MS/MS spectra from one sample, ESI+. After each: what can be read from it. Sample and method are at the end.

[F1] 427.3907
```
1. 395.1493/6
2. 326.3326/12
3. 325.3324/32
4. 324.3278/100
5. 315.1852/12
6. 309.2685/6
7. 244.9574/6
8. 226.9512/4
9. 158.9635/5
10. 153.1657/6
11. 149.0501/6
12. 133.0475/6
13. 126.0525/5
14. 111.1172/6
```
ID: Ion formula C25H51N2O3+; adduct and structure open. This scan alone may not settle the call. RT 35.1 min.

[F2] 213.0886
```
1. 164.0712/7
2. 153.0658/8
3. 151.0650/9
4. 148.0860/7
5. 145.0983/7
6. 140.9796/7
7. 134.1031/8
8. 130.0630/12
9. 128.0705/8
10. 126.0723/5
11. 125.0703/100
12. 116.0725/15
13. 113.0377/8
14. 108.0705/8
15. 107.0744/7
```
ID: Best ion formula, uncertain: C9H13N2O4+. (p = 0.76). RT 14.1 min.
Peaks: 153.0658 C7H9N2O2+ (C2H4O2 lost); 128.0705 C6H10NO2+ (C3H3NO2 lost); 125.0703 C6H9N2O+ (C3H4O3 lost)

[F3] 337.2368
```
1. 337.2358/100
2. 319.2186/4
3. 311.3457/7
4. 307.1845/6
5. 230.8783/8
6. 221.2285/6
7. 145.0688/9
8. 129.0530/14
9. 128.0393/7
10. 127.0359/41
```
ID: Best ion formula, uncertain: C18H34NaO4+. This scan alone may not settle the call. (p = 0.80). RT 30.8 min.
Peaks: 337.2358 C18H34NaO4+ precursor; 129.0530 C4H10NaO3+; 127.0359 C4H8NaO3+

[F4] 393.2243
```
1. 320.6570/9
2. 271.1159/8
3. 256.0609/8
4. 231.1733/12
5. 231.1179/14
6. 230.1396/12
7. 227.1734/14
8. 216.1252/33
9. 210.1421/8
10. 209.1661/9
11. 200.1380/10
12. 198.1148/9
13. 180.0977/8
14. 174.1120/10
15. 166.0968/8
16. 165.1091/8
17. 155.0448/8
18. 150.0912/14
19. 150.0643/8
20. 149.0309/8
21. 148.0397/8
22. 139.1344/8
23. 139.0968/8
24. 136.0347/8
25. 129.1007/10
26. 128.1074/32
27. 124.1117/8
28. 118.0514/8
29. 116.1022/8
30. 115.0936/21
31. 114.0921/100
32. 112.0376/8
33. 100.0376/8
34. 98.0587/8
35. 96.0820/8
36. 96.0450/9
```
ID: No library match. No formula scored well. RT 18.0 min.

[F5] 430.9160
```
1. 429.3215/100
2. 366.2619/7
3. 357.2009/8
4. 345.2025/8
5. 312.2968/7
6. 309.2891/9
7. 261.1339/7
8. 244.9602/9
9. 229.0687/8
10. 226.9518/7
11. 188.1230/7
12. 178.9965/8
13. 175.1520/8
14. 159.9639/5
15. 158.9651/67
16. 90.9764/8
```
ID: Likely inorganic or metal-containing ion. (p = 0.80). RT 37.3 min.

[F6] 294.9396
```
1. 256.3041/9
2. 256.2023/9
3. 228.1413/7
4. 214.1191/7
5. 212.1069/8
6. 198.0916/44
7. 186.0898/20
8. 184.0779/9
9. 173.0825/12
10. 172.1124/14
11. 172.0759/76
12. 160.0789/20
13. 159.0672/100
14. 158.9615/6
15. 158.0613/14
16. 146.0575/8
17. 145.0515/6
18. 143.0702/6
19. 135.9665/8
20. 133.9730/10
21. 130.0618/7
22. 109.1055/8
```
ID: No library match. No formula scored well. RT 31.5 min.

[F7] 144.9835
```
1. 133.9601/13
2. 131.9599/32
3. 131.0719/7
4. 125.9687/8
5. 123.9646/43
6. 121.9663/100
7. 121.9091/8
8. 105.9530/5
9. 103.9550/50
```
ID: Likely inorganic or metal-containing ion. (p = 0.80). RT 48.5 min.

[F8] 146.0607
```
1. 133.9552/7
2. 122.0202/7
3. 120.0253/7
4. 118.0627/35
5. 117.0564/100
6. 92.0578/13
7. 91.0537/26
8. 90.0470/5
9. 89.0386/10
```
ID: Best ion formula, uncertain: C9H8NO+. This spectrum alone may not be enough to confirm it. (p = 0.56). RT 22.2 min.
Peaks: 117.0564 C8H7N+•; 91.0537 C7H7+ (C2HNO lost); 89.0386 C7H5+ (C2H3NO lost)

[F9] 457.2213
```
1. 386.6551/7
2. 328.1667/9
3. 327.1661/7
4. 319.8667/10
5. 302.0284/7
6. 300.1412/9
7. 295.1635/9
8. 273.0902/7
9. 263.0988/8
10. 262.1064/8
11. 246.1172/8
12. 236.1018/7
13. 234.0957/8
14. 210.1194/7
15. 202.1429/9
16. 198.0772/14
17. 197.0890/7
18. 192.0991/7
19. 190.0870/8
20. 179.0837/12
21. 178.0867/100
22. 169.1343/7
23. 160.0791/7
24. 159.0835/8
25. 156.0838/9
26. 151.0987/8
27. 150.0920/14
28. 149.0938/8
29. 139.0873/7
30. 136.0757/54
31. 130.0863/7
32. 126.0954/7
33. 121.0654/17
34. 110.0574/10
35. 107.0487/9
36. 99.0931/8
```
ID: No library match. No formula scored well. RT 17.9 min.

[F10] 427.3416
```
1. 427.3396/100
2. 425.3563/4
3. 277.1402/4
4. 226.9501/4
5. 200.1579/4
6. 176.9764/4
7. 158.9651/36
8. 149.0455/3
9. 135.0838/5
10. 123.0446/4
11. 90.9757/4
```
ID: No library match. No formula scored well. RT 46.7 min.

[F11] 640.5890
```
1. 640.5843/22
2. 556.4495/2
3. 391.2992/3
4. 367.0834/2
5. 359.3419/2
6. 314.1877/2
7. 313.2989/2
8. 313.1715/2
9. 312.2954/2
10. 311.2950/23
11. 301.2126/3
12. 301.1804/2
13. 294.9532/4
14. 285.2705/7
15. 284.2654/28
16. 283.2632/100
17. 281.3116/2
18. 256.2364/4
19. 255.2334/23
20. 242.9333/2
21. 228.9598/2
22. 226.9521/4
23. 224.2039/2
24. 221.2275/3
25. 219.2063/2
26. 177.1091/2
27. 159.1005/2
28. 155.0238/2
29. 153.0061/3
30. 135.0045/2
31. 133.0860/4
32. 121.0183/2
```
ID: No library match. Tentative formulas, best first: C39H78NO5+ 0.17. RT 37.7 min.

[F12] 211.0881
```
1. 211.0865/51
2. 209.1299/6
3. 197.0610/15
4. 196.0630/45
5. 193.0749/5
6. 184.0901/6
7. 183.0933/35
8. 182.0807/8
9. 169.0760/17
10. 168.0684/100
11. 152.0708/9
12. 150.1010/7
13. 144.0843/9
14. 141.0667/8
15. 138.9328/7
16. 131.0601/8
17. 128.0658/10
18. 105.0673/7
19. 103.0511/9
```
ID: Best ion formula, uncertain: C13H11N2O+. This scan alone may not settle the call. (p = 0.75). RT 14.6 min.
Peaks: 211.0865 C13H11N2O+ precursor; 196.0630 C12H8N2O+•; 169.0760 C11H9N2+ (C2H2O lost); 168.0684 C11H8N2+•; 131.0601 C8H7N2+ (C5H4O lost)
Chance of each structure for C13H10N2O [M+H]+: Pyocyanin, C[n+]1c2ccccc2nc2c([O-])cccc21, p=0.21; not listed, p=0.79

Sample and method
Sample origin: Pseudomonas aeruginosa
Mass spectrometer: maXis
Preparation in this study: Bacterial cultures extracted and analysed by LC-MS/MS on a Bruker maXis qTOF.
This injection: strain: PAO1 phzF2 transposon mutant; genotype: phzF2 transposon insertion mutant
Project: Paeruginosa PAO1 - PhzF2 metabolomics
Repository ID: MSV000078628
